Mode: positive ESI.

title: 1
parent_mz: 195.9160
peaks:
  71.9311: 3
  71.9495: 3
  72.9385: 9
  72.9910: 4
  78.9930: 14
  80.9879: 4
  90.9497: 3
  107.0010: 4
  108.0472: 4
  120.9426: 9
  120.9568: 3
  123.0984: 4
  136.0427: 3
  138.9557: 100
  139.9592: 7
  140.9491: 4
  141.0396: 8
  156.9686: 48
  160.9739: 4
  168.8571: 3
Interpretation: Reads as inorganic or metal-containing ion. Eluted at 0.1 min.

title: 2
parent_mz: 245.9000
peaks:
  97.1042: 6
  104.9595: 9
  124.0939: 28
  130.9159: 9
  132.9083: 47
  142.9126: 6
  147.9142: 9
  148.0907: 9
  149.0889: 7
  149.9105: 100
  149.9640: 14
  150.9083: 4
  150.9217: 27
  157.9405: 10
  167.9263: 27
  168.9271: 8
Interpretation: Reads as inorganic or metal-containing ion. Eluted at 0.1 min.

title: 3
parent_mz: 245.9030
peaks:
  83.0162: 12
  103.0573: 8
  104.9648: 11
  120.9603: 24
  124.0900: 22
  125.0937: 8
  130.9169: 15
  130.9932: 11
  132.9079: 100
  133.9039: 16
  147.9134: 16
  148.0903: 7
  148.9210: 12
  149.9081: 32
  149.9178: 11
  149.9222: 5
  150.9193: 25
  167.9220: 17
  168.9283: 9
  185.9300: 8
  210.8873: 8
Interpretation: Reads as inorganic or metal-containing ion. Eluted at 0.2 min.

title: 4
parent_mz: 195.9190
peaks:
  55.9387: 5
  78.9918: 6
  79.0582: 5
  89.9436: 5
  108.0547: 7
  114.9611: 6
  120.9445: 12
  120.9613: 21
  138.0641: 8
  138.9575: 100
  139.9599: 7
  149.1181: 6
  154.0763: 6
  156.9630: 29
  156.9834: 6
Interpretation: Reads as inorganic or metal-containing ion. Eluted at 0.3 min.

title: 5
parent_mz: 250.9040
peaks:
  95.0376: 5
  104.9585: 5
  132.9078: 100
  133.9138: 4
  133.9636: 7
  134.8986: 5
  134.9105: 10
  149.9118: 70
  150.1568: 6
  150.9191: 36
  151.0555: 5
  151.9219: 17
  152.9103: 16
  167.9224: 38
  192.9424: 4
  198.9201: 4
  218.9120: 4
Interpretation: Reads as inorganic or metal-containing ion. Eluted at 0.3 min.

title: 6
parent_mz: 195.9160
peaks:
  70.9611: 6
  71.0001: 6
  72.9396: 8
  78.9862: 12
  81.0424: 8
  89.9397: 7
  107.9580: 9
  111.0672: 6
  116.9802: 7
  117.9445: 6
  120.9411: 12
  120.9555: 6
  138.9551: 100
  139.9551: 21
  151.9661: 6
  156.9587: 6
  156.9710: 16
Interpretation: Reads as inorganic or metal-containing ion. Eluted at 0.5 min.

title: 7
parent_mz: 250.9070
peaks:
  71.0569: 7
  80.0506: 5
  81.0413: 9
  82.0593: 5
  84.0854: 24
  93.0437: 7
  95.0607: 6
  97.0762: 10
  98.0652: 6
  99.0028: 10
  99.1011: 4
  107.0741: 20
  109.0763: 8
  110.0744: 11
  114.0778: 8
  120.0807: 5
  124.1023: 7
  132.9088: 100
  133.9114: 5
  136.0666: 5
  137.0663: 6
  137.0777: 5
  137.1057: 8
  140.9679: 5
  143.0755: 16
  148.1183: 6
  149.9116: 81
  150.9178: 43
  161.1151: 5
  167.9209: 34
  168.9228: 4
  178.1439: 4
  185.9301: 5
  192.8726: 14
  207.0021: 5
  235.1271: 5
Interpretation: Reads as inorganic or metal-containing ion. This scan alone may not settle the call. Eluted at 0.6 min.

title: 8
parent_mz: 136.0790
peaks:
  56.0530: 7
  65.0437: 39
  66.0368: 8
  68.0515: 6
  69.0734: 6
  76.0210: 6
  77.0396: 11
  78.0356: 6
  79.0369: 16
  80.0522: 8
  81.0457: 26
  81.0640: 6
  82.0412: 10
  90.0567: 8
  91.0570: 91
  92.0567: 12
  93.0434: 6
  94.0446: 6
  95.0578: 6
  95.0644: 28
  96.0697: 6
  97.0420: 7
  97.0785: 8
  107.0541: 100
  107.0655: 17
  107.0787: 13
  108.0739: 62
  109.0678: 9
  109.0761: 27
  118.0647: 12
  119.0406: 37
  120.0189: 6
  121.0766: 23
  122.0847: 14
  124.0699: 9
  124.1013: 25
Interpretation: Losses from the precursor: CH3NO to 91.0570. Formula: undetermined. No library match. Eluted at 1.0 min.

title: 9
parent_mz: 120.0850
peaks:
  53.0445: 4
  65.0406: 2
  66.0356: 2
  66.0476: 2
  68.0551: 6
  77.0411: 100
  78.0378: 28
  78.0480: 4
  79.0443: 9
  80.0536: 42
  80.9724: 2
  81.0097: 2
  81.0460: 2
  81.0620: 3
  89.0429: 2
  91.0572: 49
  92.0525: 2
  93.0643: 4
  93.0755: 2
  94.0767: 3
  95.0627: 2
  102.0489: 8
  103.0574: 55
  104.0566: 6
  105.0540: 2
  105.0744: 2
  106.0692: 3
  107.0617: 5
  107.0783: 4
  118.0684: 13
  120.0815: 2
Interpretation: Composition C5H14NS+; not identified further. This scan alone may not settle the call. Eluted at 1.1 min.

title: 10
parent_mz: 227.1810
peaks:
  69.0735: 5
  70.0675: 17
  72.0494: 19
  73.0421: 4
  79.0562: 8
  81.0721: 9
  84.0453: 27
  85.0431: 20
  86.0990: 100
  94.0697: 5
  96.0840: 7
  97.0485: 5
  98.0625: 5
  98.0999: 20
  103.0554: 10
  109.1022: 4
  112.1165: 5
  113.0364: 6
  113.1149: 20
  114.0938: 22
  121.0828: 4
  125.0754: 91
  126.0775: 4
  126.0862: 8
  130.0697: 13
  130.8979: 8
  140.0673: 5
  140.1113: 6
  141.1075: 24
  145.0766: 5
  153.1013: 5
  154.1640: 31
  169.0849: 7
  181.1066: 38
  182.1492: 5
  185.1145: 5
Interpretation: Low-mass fragments fit 103.0554 C8H7+. Formula: undetermined. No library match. Eluted at 1.2 min.

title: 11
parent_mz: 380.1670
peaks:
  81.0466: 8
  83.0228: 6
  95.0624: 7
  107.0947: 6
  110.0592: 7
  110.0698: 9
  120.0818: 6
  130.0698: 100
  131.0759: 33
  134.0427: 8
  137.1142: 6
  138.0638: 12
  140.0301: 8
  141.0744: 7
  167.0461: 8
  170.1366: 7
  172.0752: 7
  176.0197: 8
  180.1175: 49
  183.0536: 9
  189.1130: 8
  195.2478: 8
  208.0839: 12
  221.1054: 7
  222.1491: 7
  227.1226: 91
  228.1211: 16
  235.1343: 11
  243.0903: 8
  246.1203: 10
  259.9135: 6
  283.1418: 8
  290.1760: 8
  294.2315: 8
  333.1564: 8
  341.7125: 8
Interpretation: Tentative composition C18H26N3O4S+. Eluted at 1.3 min.
Fragment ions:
- 290.1760: C17H24NO3+
- 246.1203: C14H18N2S+•
- 235.1343: C14H19O3+
- 227.1226: C11H19N2OS+
- 189.1130: C9H17O4+
- 180.1175: C6H18N3OS+
- 167.0461: C7H7N2O3+
- 141.0744: C8H13S+
- 130.0698: C6H12NS+
- 120.0818: C8H10N+

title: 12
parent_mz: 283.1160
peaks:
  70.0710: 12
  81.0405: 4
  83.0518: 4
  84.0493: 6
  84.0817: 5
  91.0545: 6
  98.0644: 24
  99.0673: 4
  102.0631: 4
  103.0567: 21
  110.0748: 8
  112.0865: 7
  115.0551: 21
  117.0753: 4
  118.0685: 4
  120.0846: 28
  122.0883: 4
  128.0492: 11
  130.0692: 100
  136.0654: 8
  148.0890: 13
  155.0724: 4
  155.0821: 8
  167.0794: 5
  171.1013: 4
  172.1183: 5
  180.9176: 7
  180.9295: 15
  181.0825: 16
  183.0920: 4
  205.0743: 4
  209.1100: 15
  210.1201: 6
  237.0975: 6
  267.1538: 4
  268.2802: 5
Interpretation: Low-mass fragments fit 115.0551 C9H7+, 91.0545 C7H7+. Formula: undetermined. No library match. Eluted at 1.3 min.

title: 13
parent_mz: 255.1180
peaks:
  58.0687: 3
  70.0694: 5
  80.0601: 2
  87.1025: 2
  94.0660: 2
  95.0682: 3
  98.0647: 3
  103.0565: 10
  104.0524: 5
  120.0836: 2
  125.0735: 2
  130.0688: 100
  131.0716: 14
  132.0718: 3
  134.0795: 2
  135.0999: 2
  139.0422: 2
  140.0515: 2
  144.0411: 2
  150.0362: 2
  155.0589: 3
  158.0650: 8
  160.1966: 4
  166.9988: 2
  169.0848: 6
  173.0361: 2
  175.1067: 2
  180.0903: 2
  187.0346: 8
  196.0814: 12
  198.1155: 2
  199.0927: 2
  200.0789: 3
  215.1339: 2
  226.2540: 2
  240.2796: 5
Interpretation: Tentative composition C12H19N2O2S+. Eluted at 1.3 min.
Fragment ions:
- 196.0814: C10H14NOS+
- 158.0650: C7H12NOS+
- 130.0688: C6H12NS+

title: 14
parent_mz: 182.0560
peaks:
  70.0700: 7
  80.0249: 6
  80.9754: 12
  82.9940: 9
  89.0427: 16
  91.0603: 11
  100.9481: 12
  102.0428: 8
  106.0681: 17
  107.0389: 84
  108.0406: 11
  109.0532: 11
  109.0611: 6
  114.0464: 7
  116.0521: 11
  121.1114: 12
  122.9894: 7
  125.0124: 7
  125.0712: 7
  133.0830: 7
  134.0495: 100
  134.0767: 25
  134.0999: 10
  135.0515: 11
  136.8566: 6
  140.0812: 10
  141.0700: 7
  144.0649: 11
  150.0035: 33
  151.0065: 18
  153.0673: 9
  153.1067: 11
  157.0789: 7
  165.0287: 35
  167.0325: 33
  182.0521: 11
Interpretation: Losses from the precursor: NH3 to 165.0287. Low-mass fragments fit 80.0249 C3H2N3+. Formula: undetermined. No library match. Eluted at 1.5 min.

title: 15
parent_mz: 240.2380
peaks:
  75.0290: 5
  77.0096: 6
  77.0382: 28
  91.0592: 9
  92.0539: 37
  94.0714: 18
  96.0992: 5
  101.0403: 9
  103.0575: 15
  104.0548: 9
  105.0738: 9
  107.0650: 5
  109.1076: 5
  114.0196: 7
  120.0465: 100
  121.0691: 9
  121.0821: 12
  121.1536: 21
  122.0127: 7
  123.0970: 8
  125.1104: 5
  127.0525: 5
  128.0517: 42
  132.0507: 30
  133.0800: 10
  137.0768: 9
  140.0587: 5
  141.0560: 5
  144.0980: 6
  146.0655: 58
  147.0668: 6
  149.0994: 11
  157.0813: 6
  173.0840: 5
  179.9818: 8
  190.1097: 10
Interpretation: Formula: undetermined. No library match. Eluted at 1.6 min.

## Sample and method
Source: Burkholderia glumae
Acquired on: Xevo G2 Q-Tof
Preparation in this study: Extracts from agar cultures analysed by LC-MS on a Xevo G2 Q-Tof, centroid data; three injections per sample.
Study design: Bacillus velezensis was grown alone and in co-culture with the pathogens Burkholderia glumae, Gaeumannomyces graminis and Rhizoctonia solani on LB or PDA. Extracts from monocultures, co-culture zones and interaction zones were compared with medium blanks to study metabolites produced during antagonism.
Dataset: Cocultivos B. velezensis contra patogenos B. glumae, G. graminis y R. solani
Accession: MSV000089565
